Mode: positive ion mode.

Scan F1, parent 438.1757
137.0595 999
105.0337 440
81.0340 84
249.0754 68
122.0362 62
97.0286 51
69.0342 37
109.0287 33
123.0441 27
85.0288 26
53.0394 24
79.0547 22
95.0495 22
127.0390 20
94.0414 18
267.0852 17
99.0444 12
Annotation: Tentatively COc1cc(CO)ccc1OC1OC(COC(=O)c2ccccc2)C(O)C(O)C1O or a related isomer (C21H24O9, [M+NH4]+). Confidence 0.67. Collision energy 27.5.
Annotated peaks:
- 81.0340 C5H5O+
- 97.0286 C5H5O2+
- 105.0337 C7H5O+
- 137.0595 C8H9O2+
- 249.0754 C13H13O5+
Structure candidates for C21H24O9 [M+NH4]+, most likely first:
- 67% COc1cc(CO)ccc1OC1OC(COC(=O)c2ccccc2)C(O)C(O)C1O
- 3% COc1ccc(CO)cc1OC1OC(COC(=O)c2ccccc2)C(O)C(O)C1O (in silico)
- 30% something else

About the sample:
Species named by the depositors: Prunus persica
Mass spectrometer: Q Exactive
Study: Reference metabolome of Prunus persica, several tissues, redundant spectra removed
